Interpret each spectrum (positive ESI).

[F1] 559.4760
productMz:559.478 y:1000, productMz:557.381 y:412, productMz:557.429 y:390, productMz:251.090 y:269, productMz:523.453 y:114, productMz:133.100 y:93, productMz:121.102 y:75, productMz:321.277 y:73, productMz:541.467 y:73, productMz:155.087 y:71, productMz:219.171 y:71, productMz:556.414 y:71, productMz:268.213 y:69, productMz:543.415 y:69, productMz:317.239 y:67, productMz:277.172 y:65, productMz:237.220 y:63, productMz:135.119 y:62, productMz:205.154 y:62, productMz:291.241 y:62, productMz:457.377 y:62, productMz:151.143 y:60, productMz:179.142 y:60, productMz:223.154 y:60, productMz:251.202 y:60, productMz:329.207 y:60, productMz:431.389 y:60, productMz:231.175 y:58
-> Precursor loses H2O to 541.467, 2 H2O to 523.453. Small ions: 121.102 C9H13+. Eluted at 676 s.

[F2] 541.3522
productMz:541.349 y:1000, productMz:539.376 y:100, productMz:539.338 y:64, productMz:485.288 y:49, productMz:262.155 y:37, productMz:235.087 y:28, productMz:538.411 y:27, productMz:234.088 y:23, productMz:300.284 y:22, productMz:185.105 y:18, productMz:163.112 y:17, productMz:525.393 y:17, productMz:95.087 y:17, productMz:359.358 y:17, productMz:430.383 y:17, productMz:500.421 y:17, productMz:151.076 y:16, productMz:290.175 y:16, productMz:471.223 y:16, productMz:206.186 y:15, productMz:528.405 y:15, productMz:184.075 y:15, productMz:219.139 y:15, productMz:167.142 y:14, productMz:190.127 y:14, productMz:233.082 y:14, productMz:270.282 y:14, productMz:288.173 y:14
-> Precursor loses C4H8 to 485.288. Small ions: 163.112 C11H15O+, 151.076 C9H11O2+. Eluted at 675 s.

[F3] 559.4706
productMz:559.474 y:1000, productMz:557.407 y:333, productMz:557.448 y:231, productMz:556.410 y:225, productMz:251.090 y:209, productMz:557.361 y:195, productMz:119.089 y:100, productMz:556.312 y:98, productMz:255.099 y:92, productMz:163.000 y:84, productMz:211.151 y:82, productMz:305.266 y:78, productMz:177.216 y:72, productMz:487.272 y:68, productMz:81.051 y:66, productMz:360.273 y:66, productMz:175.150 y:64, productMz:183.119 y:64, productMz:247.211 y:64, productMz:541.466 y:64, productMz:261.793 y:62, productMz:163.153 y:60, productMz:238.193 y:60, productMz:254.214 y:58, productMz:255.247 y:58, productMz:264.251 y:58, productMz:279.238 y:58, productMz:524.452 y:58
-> The ion is C36H63O4+. This scan alone may not settle the call. Eluted at 675 s.

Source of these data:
Organism: Mus musculus
Instrument: maXis
Preparation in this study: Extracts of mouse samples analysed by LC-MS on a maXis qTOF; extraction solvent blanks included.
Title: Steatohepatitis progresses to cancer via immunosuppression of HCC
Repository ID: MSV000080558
